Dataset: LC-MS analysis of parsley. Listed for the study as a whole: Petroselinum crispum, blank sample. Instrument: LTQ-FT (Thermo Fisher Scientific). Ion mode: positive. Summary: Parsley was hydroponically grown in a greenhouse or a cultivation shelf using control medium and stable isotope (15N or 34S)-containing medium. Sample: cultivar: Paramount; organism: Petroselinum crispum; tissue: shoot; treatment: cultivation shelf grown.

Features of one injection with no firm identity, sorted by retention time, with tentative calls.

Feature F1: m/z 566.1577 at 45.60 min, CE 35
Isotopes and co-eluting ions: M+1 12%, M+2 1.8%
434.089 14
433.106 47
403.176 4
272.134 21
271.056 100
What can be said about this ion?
Tentative composition C26H29O14+. The selected precursor is its M+1 isotope peak.

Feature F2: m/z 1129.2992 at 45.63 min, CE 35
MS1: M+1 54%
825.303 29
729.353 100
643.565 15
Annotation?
Tentative composition C52H57O28+. Another ion of the same compound would help confirm this.

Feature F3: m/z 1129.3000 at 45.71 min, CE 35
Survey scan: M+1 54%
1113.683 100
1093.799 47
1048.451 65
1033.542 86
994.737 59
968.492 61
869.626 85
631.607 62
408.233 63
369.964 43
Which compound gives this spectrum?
Tentative composition C52H57O28+. Another ion of the same compound would help confirm this. Much of the strong signal is not assigned to this ion.

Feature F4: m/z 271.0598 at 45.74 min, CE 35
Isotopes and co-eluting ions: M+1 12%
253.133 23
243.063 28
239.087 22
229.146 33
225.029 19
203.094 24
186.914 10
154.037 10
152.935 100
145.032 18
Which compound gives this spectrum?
Tentative composition C15H11O5+. Possibly formed in the source. Much of the strong signal is not assigned to this ion.

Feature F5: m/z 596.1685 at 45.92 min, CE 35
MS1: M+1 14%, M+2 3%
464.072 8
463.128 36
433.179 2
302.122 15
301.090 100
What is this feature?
Tentative composition C27H31O15+. The selected precursor is its M+1 isotope peak.

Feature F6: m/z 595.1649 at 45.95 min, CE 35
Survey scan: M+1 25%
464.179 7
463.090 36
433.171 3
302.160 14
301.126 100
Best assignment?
Tentative composition C27H31O15+. A better scan would help confirm this.

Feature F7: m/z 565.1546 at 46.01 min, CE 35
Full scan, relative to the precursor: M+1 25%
433.095 42
403.110 3
271.081 100 C12H15O7+
Annotation?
Composition C26H29O14+; not identified further.
Chance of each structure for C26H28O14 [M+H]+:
CC(=O)OCC1OC(OC2=CC(=O)c3c(O)c(C)c(C)c(O)c3C2=O)C(OC(C)=O)C(OC(C)=O)C1OC(C)=O: 0.07
Schaftoside, O=c1cc(-c2ccc(O)cc2)oc2c(C3OCC(O)C(O)C3O)c(O)c(C3OC(CO)C(O)C(O)C3O)c(O)c12: 0.06
none of these: 0.87

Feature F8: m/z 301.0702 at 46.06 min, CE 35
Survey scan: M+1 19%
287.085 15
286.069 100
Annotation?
Composition C16H13O6+; not identified further. A better scan would help confirm this. Much of the strong signal is not assigned to this ion.

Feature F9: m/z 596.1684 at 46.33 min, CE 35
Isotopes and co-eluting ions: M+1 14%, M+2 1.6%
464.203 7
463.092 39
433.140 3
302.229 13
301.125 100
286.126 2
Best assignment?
Composition C27H31O15+; not identified further. The selected precursor is its M+1 isotope peak.

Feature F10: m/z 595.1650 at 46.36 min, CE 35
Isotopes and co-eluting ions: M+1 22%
464.148 7
463.121 35
433.205 3
302.111 13
301.108 100 C17H17O5+
What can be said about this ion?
Tentative composition C27H31O15+. A better scan would help confirm this.

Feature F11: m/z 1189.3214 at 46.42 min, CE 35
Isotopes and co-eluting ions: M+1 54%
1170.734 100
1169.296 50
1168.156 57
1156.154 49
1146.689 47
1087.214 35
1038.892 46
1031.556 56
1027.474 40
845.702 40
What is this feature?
Tentative composition C54H61O30+. A better scan would help confirm this. Much of the strong signal is not assigned to this ion.

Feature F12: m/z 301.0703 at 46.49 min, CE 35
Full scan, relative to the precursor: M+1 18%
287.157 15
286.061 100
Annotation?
Tentative composition C16H13O6+. A better scan would help confirm this. Much of the strong signal is not assigned to this ion.

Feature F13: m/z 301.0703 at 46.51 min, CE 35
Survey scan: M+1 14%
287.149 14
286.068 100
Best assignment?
Tentative composition C16H13O6+. A better scan would help confirm this. Much of the strong signal is not assigned to this ion.

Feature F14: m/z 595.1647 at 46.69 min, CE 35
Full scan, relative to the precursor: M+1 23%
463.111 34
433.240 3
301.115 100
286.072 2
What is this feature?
Composition C27H31O15+; not identified further. A better scan would help confirm this.

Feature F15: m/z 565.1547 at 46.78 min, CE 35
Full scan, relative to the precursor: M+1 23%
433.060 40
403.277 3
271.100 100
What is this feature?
Tentative composition C26H29O14+. A better scan would help confirm this.

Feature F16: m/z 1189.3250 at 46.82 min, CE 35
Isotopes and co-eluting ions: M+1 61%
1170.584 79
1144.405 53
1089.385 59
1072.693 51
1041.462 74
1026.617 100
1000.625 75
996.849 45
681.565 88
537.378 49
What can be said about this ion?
Tentative composition C54H61O30+. A better scan would help confirm this. Much of the strong signal is not assigned to this ion.

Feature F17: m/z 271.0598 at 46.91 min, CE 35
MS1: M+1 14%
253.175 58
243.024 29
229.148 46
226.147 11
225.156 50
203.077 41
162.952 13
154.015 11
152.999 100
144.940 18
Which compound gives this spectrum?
Tentative composition C15H11O5+. Possibly formed in the source. Much of the strong signal is not assigned to this ion.

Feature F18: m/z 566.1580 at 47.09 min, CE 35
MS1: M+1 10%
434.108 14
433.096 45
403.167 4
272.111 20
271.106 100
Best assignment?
Tentative composition C26H29O14+. The selected precursor is its M+1 isotope peak.

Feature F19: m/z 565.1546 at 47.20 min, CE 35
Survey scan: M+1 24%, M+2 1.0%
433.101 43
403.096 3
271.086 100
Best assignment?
Tentative composition C26H29O14+. A better scan would help confirm this. Much of the strong signal is not assigned to this ion.

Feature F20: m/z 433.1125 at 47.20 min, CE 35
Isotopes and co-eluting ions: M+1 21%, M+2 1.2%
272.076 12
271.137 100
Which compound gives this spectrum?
Tentative composition C21H21O10+. Possibly formed in the source. Much of the strong signal is not assigned to this ion.

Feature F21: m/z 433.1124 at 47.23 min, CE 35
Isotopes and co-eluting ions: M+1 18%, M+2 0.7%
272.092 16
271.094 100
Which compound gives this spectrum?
Tentative composition C21H21O10+. Possibly formed in the source. Much of the strong signal is not assigned to this ion.

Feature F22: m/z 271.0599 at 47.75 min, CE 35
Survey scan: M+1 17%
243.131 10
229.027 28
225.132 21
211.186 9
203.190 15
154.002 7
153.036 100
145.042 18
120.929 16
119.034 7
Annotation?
Tentative composition C15H11O5+. A better scan would help confirm this. Much of the strong signal is not assigned to this ion.

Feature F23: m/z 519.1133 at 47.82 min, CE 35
501.191 4
475.130 3
433.194 20
271.060 100 C15H11O5+
Annotation?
Tentative composition C24H23O13+. The spectrum may be mixed.
Chance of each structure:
Malonylgenistin, O=C(O)CC(=O)OCC1OC(Oc2cc(O)c3c(=O)c(-c4ccc(O)cc4)coc3c2)C(O)C(O)C1O as [M+H]+: 0.18
O=C(O)CC(=O)OCC1OC(Oc2cc(O)c3c(=O)cc(-c4ccc(O)cc4)oc3c2)C(O)C(O)C1O as [M+H]+: 0.09
Pelargonidin 3-O-(6-O-malonyl-glucoside), O=C(O)CC(=O)OCC1OC(Oc2cc3c(O)cc(O)cc3[o+]c2-c2ccc(O)cc2)C(O)C(O)C1O as [M]+: 0.09
none of these: 0.64

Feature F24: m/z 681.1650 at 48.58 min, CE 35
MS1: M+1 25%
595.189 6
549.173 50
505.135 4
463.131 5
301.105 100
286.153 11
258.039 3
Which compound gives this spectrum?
Tentative formulas, best first: C22H39N2O18P2+ 0.13.

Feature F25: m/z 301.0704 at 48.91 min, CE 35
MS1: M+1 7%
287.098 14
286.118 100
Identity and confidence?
Tentative composition C16H13O6+. A better scan would help confirm this. Much of the strong signal is not assigned to this ion.

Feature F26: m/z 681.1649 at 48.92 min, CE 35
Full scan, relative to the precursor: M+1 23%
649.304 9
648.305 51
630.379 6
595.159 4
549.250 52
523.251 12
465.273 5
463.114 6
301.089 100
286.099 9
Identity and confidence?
Tentative composition C30H33O18+. A better scan would help confirm this. Much of the strong signal is not assigned to this ion.

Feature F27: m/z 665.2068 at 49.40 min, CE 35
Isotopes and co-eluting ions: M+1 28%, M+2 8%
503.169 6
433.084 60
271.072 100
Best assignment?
Tentative composition C31H37O16+. A better scan would help confirm this. Much of the strong signal is not assigned to this ion.

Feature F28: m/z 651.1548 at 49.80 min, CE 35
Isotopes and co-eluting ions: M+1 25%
633.248 2
565.137 6
520.179 13
519.191 67
475.270 3
433.117 4
403.223 2
272.147 15
271.076 100 C19H11O2+
Which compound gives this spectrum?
Composition C29H31O17+; not identified further. A better scan would help confirm this.

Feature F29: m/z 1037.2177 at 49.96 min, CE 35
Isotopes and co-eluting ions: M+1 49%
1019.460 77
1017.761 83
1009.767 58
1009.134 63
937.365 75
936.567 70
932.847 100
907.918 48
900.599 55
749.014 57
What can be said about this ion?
Tentative composition C48H45O26+. Much of the strong signal is not assigned to this ion.

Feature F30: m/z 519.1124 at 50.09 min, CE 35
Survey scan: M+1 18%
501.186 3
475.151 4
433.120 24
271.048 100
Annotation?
Tentative composition C24H23O13+. A better scan would help confirm this. Much of the strong signal is not assigned to this ion.

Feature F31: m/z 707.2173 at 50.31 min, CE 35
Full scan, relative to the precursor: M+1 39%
689.544 9
688.389 8
663.412 3
545.329 12
530.439 8
433.129 46 C25H21O7+
271.075 100 C19H11O2+
What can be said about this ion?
Tentative composition C33H39O17+. A better scan would help confirm this.

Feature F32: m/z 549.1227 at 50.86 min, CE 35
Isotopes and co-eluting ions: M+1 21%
531.238 3
505.215 5
463.194 25
301.070 100 C16H13O6+
Identity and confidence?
Tentative composition C25H25O14+. A better scan would help confirm this.
Chance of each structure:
Peonidin 3-(6''-malonyl-glucoside), COc1cc(-c2[o+]c3cc(O)cc(O)c3cc2OC2OC(COC(=O)CC(=O)O)C(O)C(O)C2O)ccc1O as [M]+: 0.12
Luteolin 4'-methyl ether 7-(6''-malonylglucoside), COc1ccc(-c2cc(=O)c3c(O)cc(OC4OC(COC(=O)CC(=O)O)C(O)C(O)C4O)cc3o2)cc1O as [M+H]+: 0.04
Chrysoeriol 7-O-(6''-malonyl-glucoside), COc1cc(-c2cc(=O)c3c(O)cc(OC4OC(COC(=O)CC(=O)O)C(O)C(O)C4O)cc3o2)ccc1O as [M+H]+: 0.04
COc1c(OC2OC(COC(=O)CC(=O)O)C(O)C(O)C2O)cc2occ(-c3ccc(O)cc3)c(=O)c2c1O as [M+H]+: 0.03
none of these: 0.77

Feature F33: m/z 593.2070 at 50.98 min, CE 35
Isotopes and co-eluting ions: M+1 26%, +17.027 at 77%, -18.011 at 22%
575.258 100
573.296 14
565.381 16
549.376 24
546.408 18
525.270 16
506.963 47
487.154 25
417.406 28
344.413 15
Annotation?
Tentative composition C25H37O16+. Another ion of the same compound would help confirm this. Much of the strong signal is not assigned to this ion.

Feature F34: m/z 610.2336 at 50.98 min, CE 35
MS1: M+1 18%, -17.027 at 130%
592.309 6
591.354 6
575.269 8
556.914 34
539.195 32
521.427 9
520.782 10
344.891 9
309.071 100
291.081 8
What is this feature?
Tentative composition C25H40NO16+. A better scan would help confirm this.
